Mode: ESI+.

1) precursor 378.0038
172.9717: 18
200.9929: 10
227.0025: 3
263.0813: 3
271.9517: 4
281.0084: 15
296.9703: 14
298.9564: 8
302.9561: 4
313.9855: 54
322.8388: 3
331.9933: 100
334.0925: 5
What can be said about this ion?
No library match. Candidate ion formulas, none certain: C14H8N3O8S+, score 0.52. If right, neutral C14H7N3O8S, [M+H]+. Mass differences fit CH2O2 + H2O to 313.9855. Eluted at 1083 s.

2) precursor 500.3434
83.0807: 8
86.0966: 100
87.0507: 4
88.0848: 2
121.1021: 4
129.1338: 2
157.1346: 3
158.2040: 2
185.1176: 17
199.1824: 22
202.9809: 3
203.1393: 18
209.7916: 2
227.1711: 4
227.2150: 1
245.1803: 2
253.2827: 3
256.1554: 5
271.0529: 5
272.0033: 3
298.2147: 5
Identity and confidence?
C24H46N5O6+; most likely C24H45N5O6 as [M+H]+. No structure assigned. This scan alone may not settle the call. Eluted at 1086 s.
Annotated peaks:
  298.2147 = C15H28N3O3+
  203.1393 = C9H19N2O3+
  199.1824 = C11H23N2O+
  185.1176 = C10H17O3+
  121.1021 = C9H13+
  86.0966 = C5H12N+

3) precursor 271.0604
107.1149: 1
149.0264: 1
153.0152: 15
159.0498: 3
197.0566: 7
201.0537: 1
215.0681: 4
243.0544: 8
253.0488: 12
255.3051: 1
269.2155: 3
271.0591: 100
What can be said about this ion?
Ion formula C15H11O5+; adduct and structure open. Eluted at 1113 s.

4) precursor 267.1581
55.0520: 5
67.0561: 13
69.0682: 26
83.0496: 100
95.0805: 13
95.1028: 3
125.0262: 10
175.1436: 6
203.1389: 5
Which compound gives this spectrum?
Ion formula probably C15H23O4+. Eluted at 1117 s.
Annotated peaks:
  83.0496 = C5H7O+ loss of C10H16O3
  69.0682 = C5H9+ loss of C10H14O4

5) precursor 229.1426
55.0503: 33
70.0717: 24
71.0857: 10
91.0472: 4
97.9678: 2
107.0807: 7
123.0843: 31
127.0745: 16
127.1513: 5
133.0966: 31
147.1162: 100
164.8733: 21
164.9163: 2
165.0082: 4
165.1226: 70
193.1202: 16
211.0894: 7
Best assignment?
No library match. Formula: undetermined. Mass differences fit 2 H2O to 193.1202. By mass alone: 71.0857 C5H11+. Eluted at 1120 s.

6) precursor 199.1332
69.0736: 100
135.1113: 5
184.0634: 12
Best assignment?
Ion formula C11H19O3+; adduct and structure open. This scan alone may not settle the call. Much of the strong signal is not assigned to this ion. Eluted at 1121 s.

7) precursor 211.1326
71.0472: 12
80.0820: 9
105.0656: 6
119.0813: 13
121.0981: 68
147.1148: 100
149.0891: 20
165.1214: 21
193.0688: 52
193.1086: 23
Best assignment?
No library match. Formula: undetermined. Mass differences fit CH2O2 + H2O to 147.1148. Eluted at 1126 s.

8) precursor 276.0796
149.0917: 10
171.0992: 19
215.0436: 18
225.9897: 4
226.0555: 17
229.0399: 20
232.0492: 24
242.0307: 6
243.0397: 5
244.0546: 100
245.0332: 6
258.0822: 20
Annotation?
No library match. Candidate ion formulas, none certain: C14H15NO3P+, score 0.68; C15H15ClNO2+, score 0.11. If right, neutral C14H14NO3P, [M+H]+. Mass differences fit CH4O to 244.0546. Eluted at 1160 s.

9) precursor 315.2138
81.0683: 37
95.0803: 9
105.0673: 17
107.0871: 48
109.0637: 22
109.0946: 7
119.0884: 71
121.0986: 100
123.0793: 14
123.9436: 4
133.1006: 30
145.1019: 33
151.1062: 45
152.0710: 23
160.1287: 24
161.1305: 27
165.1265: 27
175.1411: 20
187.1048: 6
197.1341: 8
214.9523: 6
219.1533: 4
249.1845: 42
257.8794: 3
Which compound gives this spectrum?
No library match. Formula: undetermined. By mass alone: 151.1062 C5H15N2O3+, 107.0871 C8H11+. Eluted at 1172 s.

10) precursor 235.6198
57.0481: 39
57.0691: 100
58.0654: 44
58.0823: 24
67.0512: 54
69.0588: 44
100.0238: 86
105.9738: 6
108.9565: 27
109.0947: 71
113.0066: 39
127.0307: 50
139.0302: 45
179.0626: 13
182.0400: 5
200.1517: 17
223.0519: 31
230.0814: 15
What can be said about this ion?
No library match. Formula: undetermined. Eluted at 1172 s.

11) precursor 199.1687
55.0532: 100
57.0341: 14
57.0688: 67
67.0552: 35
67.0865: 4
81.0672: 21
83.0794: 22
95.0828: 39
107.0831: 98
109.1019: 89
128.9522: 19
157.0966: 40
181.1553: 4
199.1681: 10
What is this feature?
C12H23O2+; most likely C12H22O2 as [M+H]+. No structure assigned. Eluted at 1176 s.
Annotated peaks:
  199.1681 = precursor
  109.1019 = C8H13+ loss of C4H10O2
  67.0552 = C5H7+ loss of C7H16O2
  57.0688 = C4H9+ loss of C8H14O2
  57.0341 = C3H5O+ loss of C9H18O
  55.0532 = C4H7+ loss of C8H16O2

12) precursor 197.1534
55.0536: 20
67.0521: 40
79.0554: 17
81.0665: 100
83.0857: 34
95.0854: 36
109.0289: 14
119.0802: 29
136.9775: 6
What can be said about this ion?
Ion formula C12H21O2+; adduct and structure open. This scan alone may not settle the call. Much of the strong signal is not assigned to this ion. Eluted at 1182 s.

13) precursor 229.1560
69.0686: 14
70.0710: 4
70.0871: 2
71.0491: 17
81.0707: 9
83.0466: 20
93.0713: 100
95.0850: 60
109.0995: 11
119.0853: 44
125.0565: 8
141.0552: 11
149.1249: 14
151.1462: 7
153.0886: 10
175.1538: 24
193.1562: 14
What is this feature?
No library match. Candidate ion formulas, none certain: C11H21N2O3+, score 0.40. By mass alone: 93.0713 C7H9+, 81.0707 C6H9+, 69.0686 C5H9+. Eluted at 1185 s.

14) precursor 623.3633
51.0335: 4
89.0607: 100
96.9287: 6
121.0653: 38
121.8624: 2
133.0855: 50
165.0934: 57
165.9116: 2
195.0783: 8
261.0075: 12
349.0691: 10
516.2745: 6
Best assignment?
Tentatively OCCOCCOCCOCCOCCOCCOCCOCCOCCOCCOCCOCCOc1ccccc1 (C30H54O13, [M+H]+). Eluted at 1194 s.
Annotated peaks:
  261.0075 = C5H9O12+
  195.0783 = C14H11O+
  133.0855 = C6H13O3+
  121.0653 = C8H9O+
  89.0607 = C4H9O2+
Ranked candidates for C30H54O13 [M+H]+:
  OCCOCCOCCOCCOCCOCCOCCOCCOCCOCCOCCOCCOc1ccccc1 (0.69)
  something else (0.31)

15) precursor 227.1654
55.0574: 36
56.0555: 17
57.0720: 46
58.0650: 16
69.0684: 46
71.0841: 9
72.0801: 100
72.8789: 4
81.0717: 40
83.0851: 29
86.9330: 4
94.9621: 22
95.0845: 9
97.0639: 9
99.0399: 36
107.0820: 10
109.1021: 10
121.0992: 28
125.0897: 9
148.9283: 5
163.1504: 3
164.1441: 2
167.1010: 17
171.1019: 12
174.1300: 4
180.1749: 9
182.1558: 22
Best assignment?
Ion formula probably C13H23O3+. Much of the strong signal is not assigned to this ion. Eluted at 1201 s.

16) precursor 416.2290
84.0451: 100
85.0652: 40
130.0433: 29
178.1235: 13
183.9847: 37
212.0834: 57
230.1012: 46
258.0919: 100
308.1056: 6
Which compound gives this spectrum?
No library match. Candidate ion formulas, none certain: C24H34NO3S+, score 0.09. By mass alone: 84.0451 C4H6NO+. Possible markers: 84.0451 (glutamate or glutamine fragment). Eluted at 1222 s.

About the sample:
Organism: Streptomyces sp.
Instrument: 6530A Q-TOF LC/MS
Study design: Extracts of environmental Streptomyces and Nocardia actinobacterial isolates from Mexico were profiled by LC-MS/MS for natural products discovery. The design is a survey of isolates without treatment groups.
This injection: latitude and longitude as deposited: 26.59 N, 102.03 W
Title: Mexican Actinobacterial Isolates
